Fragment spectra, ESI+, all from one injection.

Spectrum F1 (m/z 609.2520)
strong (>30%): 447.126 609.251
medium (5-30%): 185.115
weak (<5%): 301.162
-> Tentative composition C28H42NaO13+. Elutes at 348 s.
Peak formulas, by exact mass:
- m/z 185.115 C8H18NaO3+
- m/z 447.126 C20H24NaO10+
- m/z 609.251 precursor

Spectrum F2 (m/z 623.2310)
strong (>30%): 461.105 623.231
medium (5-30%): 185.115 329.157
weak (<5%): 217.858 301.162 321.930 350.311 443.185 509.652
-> Tentative composition C28H40NaO14+. Elutes at 351 s.
Peak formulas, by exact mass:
- m/z 185.115 C8H18NaO3+
- m/z 301.162 C13H26NaO6+
- m/z 329.157 C14H26NaO7+
- m/z 461.105 C20H22NaO11+
- m/z 623.231 precursor

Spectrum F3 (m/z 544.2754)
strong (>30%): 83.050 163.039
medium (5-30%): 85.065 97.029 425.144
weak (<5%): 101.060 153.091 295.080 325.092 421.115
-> Ion C26H42NO11+, likely [M+NH4]+ of C26H38O11; structure open. Elutes at 351 s.
Peak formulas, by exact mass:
- m/z 83.050 C5H7O+
- m/z 85.065 C5H9O+
- m/z 97.029 C5H5O2+

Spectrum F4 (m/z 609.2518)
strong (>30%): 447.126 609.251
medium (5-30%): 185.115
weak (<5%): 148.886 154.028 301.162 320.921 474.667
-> Tentative composition C28H42NaO13+. Elutes at 347 s.
Peak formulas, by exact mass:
- m/z 185.115 C8H18NaO3+
- m/z 301.162 C13H26NaO6+
- m/z 447.126 C20H24NaO10+
- m/z 609.251 precursor

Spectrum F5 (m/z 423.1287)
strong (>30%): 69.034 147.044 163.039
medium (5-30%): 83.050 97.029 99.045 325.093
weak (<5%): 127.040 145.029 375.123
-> Tentatively C=C(CCO)C(=O)OCC1OC(OC(=O)C=Cc2ccc(O)c(O)c2)C(O)C(O)C1O or a related isomer (C20H24O11, [M+H-H2O]+). Elutes at 348 s.
Peak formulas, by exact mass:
- m/z 69.034 C4H5O+
- m/z 83.050 C5H7O+
- m/z 97.029 C5H5O2+
- m/z 99.045 C5H7O2+
- m/z 147.044 C9H7O2+
- m/z 325.093 C15H17O8+
Structure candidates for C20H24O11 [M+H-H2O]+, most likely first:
- C=C(CCO)C(=O)OCC1OC(OC(=O)C=Cc2ccc(O)c(O)c2)C(O)C(O)C1O (41%)
- none of these (59%)

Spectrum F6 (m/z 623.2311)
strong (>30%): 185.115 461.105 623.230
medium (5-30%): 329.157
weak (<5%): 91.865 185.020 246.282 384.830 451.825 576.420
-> Tentative composition C28H40NaO14+. Elutes at 347 s.
Peak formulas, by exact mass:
- m/z 185.020 C9H6NaO3+
- m/z 185.115 C8H18NaO3+
- m/z 329.157 C14H26NaO7+
- m/z 461.105 C20H22NaO11+
- m/z 623.230 precursor

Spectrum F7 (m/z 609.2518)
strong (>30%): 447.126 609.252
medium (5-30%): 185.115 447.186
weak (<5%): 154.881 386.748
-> Tentative composition C28H42NaO13+. Elutes at 349 s.
Peak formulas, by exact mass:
- m/z 185.115 C8H18NaO3+
- m/z 447.126 C20H24NaO10+
- m/z 609.252 precursor

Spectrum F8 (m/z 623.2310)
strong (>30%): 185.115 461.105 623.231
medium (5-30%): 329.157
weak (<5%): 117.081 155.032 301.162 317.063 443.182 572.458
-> Tentative composition C28H40NaO14+. Elutes at 348 s.
Peak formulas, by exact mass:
- m/z 185.115 C8H18NaO3+
- m/z 301.162 C13H26NaO6+
- m/z 329.157 C14H26NaO7+
- m/z 461.105 C20H22NaO11+
- m/z 623.231 precursor

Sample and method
Sample origin: Dicksonia antarctica
MS platform: Orbitrap Fusion
Setting: botanical garden, adult live plants
Material: leaf
Title: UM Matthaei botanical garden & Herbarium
